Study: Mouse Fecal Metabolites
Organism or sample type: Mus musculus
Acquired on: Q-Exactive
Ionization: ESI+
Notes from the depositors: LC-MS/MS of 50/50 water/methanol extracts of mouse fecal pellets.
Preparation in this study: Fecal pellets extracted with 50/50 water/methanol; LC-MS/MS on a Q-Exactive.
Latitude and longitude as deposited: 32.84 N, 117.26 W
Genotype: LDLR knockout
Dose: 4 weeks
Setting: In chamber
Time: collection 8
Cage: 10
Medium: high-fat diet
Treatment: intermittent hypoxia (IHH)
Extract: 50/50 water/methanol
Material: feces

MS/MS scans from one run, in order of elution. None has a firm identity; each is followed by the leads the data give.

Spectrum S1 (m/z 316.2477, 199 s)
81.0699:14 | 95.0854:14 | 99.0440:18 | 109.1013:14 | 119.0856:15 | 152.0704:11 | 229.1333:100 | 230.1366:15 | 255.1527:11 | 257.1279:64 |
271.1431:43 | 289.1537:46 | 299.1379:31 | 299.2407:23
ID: Tentative composition C17H34NO4+. Much of the strong signal is not assigned to this ion.

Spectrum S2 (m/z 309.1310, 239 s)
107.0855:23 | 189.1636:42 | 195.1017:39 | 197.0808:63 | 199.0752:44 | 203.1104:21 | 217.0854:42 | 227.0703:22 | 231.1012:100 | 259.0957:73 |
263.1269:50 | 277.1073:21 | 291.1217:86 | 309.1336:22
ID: Likely formula C16H20O6 ([M+H]+, ion C16H21O6+). Confidence 0.81.
Structure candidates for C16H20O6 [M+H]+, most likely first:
- COC1=C(OC)C(=O)C(CC=C(C)CCC(=O)O)=C(C)C1=O: 10%
- COC1=C(OC)C(=O)C(CCC2(C)CCC(=O)O2)=C(C)C1=O: 7%
- COCC12C(=O)C(OC)=CC(=O)C1CC=C(C)C2CC(=O)O: 5%
- not listed: 78%
Peak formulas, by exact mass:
- 309.1336 precursor
- 291.1217 C16H19O5+
- 277.1073 C15H17O5+
- 263.1269 C15H19O4+
- 259.0957 C15H15O4+
- 231.1012 C14H15O3+
- 227.0703 C14H11O3+
- 217.0854 C13H13O3+
- 199.0752 C13H11O2+
- 197.0808 C10H13O4+
- 195.1017 C11H15O3+
- 107.0855 C8H11+

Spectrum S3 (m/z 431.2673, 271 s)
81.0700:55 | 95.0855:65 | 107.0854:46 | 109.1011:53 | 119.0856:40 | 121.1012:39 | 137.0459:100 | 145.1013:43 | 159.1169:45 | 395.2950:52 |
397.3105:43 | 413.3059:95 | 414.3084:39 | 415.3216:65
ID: Low-mass fragments fit 159.1169 C12H15+, 145.1013 C11H13+, 121.1012 C9H13+, 119.0856 C9H11+, 109.1011 C8H13+, 107.0854 C8H11+, 95.0855 C7H11+, 81.0700 C6H9+.

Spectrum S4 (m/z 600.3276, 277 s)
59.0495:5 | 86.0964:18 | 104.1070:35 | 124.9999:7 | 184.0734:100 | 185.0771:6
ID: Likely formula C30H50NO9P ([M+H]+, ion C30H51NO9P+). Confidence 0.72.
Peak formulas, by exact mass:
- 184.0734 C5H15NO4P+
- 124.9999 C2H6O4P+
- 104.1070 C5H14NO+
- 86.0964 C5H12N+
- 59.0495 C3H7O+

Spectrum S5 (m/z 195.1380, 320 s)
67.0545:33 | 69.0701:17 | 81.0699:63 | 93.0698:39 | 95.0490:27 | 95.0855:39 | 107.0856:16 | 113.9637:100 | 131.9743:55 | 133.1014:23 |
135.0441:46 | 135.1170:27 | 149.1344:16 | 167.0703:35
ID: Composition C12H19O2+; not identified further. Confidence 1.00.
Peak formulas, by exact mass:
- 135.1170 C10H15+
- 133.1014 C10H13+
- 107.0856 C8H11+
- 95.0855 C7H11+
- 95.0490 C6H7O+
- 93.0698 C7H9+
- 81.0699 C6H9+
- 69.0701 C5H9+
- 67.0545 C5H7+

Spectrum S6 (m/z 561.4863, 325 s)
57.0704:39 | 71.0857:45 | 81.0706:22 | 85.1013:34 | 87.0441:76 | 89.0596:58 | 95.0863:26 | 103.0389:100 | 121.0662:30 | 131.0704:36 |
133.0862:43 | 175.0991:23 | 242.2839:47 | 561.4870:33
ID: Low-mass fragments fit 103.0389 C4H7O3+, 95.0863 C7H11+, 89.0596 C4H9O2+, 87.0441 C4H7O2+, 85.1013 C6H13+, 81.0706 C6H9+, 71.0857 C5H11+, 57.0704 C4H9+.

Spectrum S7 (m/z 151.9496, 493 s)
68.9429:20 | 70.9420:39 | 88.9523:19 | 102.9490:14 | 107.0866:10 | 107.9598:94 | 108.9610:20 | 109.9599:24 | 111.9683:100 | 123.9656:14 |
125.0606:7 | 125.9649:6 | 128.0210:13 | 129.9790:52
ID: Reads as inorganic or metal-containing ion. Confidence 0.80.

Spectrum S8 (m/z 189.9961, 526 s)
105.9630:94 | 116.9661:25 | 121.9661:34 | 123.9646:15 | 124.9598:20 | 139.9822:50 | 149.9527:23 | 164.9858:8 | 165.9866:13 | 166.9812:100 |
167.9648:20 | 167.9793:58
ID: Reads as inorganic or metal-containing ion. Confidence 0.80.

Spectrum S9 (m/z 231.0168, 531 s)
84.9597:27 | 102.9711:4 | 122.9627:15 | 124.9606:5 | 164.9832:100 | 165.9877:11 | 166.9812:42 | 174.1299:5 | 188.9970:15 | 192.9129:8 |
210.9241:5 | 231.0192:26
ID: Reads as inorganic or metal-containing ion. Confidence 0.80.
